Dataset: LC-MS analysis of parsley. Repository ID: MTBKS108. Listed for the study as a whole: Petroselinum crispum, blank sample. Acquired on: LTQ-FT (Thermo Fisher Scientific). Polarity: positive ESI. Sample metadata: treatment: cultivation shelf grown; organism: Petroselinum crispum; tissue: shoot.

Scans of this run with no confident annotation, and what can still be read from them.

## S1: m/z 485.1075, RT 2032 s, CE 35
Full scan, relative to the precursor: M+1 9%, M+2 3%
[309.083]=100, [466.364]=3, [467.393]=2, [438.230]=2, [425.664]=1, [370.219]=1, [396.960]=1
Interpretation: Tentative formulas, best first: C24H21O11+, score 0.61. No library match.

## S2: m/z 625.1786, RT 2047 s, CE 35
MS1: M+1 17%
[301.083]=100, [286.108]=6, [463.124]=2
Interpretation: Tentative composition C28H33O16+. This scan alone may not settle the call.

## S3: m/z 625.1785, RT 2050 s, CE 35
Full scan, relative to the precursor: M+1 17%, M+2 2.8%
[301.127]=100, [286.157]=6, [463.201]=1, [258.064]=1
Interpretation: Tentative composition C28H33O16+. This scan alone may not settle the call.
Peak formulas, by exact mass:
301.127 C14H21O7+

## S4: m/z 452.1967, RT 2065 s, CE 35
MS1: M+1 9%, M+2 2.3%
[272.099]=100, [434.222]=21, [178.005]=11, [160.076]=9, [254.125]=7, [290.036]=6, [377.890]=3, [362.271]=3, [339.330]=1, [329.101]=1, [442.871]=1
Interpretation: Tentative formulas, best first: C23H29F3N3OS+, score 0.44. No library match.

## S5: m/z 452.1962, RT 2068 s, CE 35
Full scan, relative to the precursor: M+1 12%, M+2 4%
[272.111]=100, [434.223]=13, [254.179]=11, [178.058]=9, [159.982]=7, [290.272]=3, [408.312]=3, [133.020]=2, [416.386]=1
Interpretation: Tentative formulas, best first: C18H35N3O6PS+, score 0.25. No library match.

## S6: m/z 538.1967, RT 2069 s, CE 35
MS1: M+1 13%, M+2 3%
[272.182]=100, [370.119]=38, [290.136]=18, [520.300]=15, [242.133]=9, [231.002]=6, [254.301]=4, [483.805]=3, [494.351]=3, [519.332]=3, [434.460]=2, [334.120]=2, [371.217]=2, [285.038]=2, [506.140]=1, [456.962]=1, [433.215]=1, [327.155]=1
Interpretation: Tentative formulas, best first: C29H30F2N3O3S+, score 0.52. Top candidate: [M+H]+ of C29H29F2N3O3S. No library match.

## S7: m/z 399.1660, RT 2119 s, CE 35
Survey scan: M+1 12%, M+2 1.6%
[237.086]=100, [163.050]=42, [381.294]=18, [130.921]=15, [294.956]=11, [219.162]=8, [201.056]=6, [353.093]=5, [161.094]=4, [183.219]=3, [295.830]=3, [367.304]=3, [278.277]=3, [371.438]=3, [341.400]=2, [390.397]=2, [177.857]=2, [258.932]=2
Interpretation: Tentative formulas, best first: C20H23N4O5+, score 0.31. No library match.

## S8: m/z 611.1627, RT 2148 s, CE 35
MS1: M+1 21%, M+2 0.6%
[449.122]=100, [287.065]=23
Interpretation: [M]+ of C27H31O16; a weak lead is Cyanidin-3,5-di-O-glucoside, [O-]c1cc(-c2[o+]c3cc(O)cc(OC4OC(CO)C(O)C(O)C4O)c3cc2OC2OC(CO)C(O)C(O)C2O)ccc1O or something close to it.
Peak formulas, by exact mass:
449.122 C25H21O8+
Candidates, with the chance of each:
Cyanidin-3,5-di-O-glucoside, [O-]c1cc(-c2[o+]c3cc(O)cc(OC4OC(CO)C(O)C(O)C4O)c3cc2OC2OC(CO)C(O)C(O)C2O)ccc1O as [M]+ 0.18
kaempferol 3,7-di-O-glucoside, O=c1c(OC2OC(CO)C(O)C(O)C2O)c(-c2ccc(O)cc2)oc2cc(OC3OC(CO)C(O)C(O)C3O)cc(O)c12 as [M+H]+ 0.10
Luteolin-7,3'-di-O-glucoside, O=c1cc(-c2ccc(O)c(OC3OC(CO)C(O)C(O)C3O)c2)oc2cc(OC3OC(CO)C(O)C(O)C3O)cc(O)c12 as [M+H]+ 0.04
something else 0.68

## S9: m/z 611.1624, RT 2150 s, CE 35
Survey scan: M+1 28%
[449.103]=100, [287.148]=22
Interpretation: The ion is C27H31O16+. This scan alone may not settle the call. Some main peaks are unassigned, so the spectrum may be mixed.

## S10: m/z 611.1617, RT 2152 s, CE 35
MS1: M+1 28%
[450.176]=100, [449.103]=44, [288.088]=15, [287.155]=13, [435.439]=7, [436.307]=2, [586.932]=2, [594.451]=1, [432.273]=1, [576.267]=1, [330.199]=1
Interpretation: The ion is C27H31O16+. This scan alone may not settle the call. Some main peaks are unassigned, so the spectrum may be mixed.

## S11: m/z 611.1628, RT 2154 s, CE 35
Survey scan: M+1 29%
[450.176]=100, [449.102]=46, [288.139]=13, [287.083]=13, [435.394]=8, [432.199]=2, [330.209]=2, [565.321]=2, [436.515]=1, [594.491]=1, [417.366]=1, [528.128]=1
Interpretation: Tentative composition C27H31O16+. This scan alone may not settle the call. Some main peaks are unassigned, so the spectrum may be mixed.

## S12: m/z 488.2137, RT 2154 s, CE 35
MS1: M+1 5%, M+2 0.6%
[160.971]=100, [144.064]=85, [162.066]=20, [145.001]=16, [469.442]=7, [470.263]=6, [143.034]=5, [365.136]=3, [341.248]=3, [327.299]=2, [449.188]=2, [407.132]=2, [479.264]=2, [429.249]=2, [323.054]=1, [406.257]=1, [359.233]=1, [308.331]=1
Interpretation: No formula scored well. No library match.

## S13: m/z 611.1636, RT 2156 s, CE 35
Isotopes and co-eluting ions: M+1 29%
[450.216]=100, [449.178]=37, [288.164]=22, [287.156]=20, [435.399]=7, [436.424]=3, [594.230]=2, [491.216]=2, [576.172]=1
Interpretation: The ion is C27H31O16+. This scan alone may not settle the call. Some main peaks are unassigned, so the spectrum may be mixed.

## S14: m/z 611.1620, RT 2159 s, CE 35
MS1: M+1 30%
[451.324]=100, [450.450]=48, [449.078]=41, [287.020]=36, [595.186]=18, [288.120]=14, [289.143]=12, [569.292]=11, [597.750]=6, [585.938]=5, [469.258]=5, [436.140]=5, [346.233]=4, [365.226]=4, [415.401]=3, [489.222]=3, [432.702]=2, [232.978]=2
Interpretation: The ion is C27H31O16+. This scan alone may not settle the call. Some main peaks are unassigned, so the spectrum may be mixed.

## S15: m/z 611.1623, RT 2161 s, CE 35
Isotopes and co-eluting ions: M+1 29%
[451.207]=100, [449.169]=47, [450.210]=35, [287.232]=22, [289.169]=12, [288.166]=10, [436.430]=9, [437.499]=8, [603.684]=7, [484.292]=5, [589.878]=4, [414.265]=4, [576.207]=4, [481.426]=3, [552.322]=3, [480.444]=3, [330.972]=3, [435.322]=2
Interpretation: Tentative composition C27H31O16+. This scan alone may not settle the call. Some main peaks are unassigned, so the spectrum may be mixed.

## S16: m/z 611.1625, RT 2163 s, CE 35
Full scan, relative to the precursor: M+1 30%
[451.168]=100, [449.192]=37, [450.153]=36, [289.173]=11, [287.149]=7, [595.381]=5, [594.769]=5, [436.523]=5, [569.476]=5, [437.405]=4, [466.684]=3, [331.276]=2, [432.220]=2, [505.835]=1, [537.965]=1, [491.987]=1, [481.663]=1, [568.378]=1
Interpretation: Tentative composition C27H31O16+. This scan alone may not settle the call. Some main peaks are unassigned, so the spectrum may be mixed.

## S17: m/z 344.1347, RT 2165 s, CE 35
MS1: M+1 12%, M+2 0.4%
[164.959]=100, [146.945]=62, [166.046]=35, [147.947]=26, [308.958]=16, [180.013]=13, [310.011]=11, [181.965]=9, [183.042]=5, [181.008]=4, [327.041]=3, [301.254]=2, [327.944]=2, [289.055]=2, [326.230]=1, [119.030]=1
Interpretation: Tentative formulas, best first: C12H24N3NaO5P+, score 0.10. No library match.

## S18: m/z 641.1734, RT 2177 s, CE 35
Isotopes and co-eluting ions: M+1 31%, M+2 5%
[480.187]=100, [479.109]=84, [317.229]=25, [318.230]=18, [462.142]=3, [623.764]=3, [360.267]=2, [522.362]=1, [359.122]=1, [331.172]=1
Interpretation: Tentative composition C28H33O17+. This scan alone may not settle the call. Some main peaks are unassigned, so the spectrum may be mixed.

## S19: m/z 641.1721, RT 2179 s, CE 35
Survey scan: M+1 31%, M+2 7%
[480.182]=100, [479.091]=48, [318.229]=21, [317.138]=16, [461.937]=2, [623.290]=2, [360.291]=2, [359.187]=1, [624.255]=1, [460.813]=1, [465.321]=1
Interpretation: Tentative composition C28H33O17+. This scan alone may not settle the call.

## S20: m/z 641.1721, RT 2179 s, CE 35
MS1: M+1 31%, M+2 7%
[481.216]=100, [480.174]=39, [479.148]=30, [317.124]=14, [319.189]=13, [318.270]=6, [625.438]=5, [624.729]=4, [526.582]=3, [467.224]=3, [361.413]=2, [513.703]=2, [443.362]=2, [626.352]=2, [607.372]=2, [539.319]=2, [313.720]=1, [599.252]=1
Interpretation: Tentative composition C28H33O17+. This scan alone may not settle the call. Some main peaks are unassigned, so the spectrum may be mixed.

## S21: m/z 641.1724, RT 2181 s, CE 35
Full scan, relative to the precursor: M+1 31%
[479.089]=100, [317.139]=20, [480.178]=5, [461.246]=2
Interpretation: Tentative composition C28H33O17+. This scan alone may not settle the call. Some main peaks are unassigned, so the spectrum may be mixed.

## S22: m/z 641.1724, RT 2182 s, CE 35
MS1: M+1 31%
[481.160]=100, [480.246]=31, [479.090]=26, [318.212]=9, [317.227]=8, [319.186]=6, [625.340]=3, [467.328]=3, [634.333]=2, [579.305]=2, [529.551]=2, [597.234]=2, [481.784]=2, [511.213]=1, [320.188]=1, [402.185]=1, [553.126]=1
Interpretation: Tentative composition C28H33O17+. This scan alone may not settle the call.

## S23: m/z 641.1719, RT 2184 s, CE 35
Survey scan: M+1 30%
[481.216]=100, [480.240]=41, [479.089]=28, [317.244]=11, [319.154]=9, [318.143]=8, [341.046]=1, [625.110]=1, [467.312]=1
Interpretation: Tentative composition C28H33O17+. This scan alone may not settle the call. Some main peaks are unassigned, so the spectrum may be mixed.

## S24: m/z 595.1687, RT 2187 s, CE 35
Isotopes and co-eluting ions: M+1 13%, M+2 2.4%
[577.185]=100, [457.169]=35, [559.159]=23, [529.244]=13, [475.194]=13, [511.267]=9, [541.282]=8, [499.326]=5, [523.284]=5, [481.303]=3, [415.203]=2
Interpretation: Tentative composition C27H31O15+. This scan alone may not settle the call. Some main peaks are unassigned, so the spectrum may be mixed.

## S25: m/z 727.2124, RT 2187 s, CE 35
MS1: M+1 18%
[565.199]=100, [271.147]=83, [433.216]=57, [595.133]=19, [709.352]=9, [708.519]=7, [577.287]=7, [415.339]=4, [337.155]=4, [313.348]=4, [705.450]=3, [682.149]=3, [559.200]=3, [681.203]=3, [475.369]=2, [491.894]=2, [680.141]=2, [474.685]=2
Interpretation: Tentative formulas, best first: C38H35N2O13+, score 0.47; C36H36N2NaO13+, score 0.11. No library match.
